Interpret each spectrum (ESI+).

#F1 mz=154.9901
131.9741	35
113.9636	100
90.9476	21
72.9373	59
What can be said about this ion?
Reads as inorganic or metal-containing ion. Observed at 122 s.

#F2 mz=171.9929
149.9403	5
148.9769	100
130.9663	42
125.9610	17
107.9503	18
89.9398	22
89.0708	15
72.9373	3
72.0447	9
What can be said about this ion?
Reads as inorganic or metal-containing ion. Observed at 130 s.

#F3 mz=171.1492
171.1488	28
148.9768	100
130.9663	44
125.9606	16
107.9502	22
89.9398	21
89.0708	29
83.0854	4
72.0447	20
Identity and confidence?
Best ion formula, uncertain: C9H19N2O+. Some main peaks are unassigned, so the spectrum may be mixed. Observed at 113 s.

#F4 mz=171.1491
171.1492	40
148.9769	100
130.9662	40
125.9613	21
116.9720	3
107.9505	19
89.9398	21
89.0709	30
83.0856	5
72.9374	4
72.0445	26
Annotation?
Best ion formula, uncertain: C9H19N2O+. Some main peaks are unassigned, so the spectrum may be mixed. Observed at 90 s.

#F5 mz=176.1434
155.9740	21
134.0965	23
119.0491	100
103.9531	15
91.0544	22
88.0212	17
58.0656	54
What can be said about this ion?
The ion is C12H18N+. This scan alone may not settle the call. Some main peaks are unassigned, so the spectrum may be mixed. Observed at 147 s.

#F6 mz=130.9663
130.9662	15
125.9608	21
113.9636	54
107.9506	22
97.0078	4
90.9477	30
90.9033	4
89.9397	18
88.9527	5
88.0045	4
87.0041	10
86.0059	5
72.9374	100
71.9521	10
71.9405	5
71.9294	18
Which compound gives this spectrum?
Reads as inorganic or metal-containing ion. Observed at 140 s.

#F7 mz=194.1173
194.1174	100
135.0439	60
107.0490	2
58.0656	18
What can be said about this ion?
[M]+ of C11H16NO2; best candidate, uncertain: (4-carboxyphenyl)methyl-trimethylazanium, C[N+](C)(C)Cc1ccc(C(=O)O)cc1. Observed at 108 s.
Peak formulas, by exact mass: 58.0656 C3H8N+ (loss of C8H8O2); 135.0439 C8H7O2+ (loss of C3H9N); 194.1174 C11H16NO2+ precursor
Chance of each structure for C11H16NO2 [M]+: (4-carboxyphenyl)methyl-trimethylazanium, C[N+](C)(C)Cc1ccc(C(=O)O)cc1 (0.58); (3-carboxyphenyl)methyl-trimethylazanium, C[N+](C)(C)Cc1cccc(C(=O)O)c1 (0.06); none of these (0.36)

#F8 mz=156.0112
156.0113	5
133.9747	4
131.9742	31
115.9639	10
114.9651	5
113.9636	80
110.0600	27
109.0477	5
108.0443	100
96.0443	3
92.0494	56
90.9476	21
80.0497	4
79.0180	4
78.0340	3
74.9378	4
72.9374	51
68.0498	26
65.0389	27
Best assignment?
Ion C6H6NO2S+, likely [M+H]+ of C6H5NO2S; structure open. Observed at 149 s.
Peak formulas, by exact mass: 65.0389 C5H5+ (loss of CHNO2S); 68.0498 C4H6N+ (loss of C2O2S); 79.0180 C5H3O+ (loss of CH3NOS); 80.0497 C5H6N+ (loss of CO2S); 92.0494 C6H6N+ (loss of O2S); 108.0443 C6H6NO+ (loss of OS); 113.9636 C3NO2S+ (loss of C3H6); 156.0113 C6H6NO2S+ precursor

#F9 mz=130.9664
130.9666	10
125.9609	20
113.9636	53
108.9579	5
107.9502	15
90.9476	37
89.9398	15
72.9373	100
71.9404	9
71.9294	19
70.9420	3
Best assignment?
Reads as inorganic or metal-containing ion. Observed at 88 s.

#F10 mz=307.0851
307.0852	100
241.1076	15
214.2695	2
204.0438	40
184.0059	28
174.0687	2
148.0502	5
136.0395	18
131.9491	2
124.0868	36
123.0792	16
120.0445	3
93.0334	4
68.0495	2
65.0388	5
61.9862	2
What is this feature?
[M+H]+ of C13H14N4O3S, probably Cc1cc(C)nc(NS(=O)(=O)c2ccc(NC=O)cc2)n1. Likely class: Benzene and substituted derivatives. Observed at 144 s.
Peak formulas, by exact mass: 65.0388 C5H5+; 68.0495 C4H6N+; 93.0334 C6H5O+; 120.0445 C7H6NO+ (*c1ccc(NC=O)cc1); 123.0792 C6H9N3+•; 124.0868 C6H10N3+ (*Nc1nc(C)cc(C)n1); 136.0395 C7H6NO2+ (loss of C6H9N3OS); 148.0502 C7H6N3O+ (loss of C6H9NO2S); 184.0059 C7H6NO3S+ (*S(=O)(=O)c1ccc(NC=O)cc1); 204.0438 C6H10N3O3S+ (loss of C7H5N); 241.1076 C13H13N4O+ (loss of H2O2S); 307.0852 C13H15N4O3S+ precursor
Chance of each structure for C13H14N4O3S [M+H]+: Cc1cc(C)nc(NS(=O)(=O)c2ccc(NC=O)cc2)n1 (0.72); none of these (0.28)

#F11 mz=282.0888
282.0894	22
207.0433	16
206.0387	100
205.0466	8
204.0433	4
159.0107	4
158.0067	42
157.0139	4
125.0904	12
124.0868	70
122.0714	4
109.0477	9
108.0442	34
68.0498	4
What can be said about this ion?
Formula: undetermined. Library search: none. Observed at 143 s.

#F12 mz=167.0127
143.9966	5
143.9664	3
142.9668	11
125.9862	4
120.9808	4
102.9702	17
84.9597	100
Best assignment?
Reads as inorganic or metal-containing ion. Observed at 123 s.

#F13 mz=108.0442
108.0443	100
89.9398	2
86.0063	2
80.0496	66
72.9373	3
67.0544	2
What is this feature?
Ion C6H6NO+, likely [M+H]+ of C6H5NO; structure open. This scan alone may not settle the call. Observed at 149 s.
Peak formulas, by exact mass: 80.0496 C5H6N+ (loss of CO); 108.0443 C6H6NO+ precursor
Chance of each structure: Pyridine-3-carbaldehyde, O=Cc1cccnc1 as [M+H]+ (0.32); 5-(hydroxymethyl)-1H-pyrrole-2-carbaldehyde, O=Cc1ccc(CO)[nH]1 as [M+H-H2O]+ (0.03); 3-(hydroxymethyl)-1H-pyrrole-2-carbaldehyde, O=Cc1[nH]ccc1CO as [M+H-H2O]+ (0.03); none of these (0.62)

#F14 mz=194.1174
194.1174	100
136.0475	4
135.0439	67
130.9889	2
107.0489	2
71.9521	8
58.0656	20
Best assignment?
Ion C11H16NO2+, likely [M]+ of C11H16NO2; structure open. Observed at 128 s.
Peak formulas, by exact mass: 58.0656 C3H8N+ (loss of C8H8O2); 135.0439 C8H7O2+ (loss of C3H9N); 194.1174 C11H16NO2+ precursor
Chance of each structure for C11H16NO2 [M]+: (4-carboxyphenyl)methyl-trimethylazanium, C[N+](C)(C)Cc1ccc(C(=O)O)cc1 (0.48); (3-carboxyphenyl)methyl-trimethylazanium, C[N+](C)(C)Cc1cccc(C(=O)O)c1 (0.03); none of these (0.49)

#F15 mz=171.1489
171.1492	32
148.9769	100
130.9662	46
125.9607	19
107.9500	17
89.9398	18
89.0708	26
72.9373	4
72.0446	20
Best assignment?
Best ion formula, uncertain: C9H19N2O+. Some main peaks are unassigned, so the spectrum may be mixed. Observed at 143 s.

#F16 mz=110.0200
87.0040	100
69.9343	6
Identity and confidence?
Reads as magnesium adduct ion (MgC2H4N3O+). This scan alone may not settle the call. Observed at 121 s.

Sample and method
Source: Rattus
Instrument: Q Exactive
Preparation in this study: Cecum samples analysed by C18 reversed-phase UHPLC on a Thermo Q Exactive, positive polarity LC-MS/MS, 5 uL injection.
Material: standard mix
Method: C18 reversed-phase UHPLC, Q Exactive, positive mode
Run type: standard
Study: SEED - Rat Cecum
Repository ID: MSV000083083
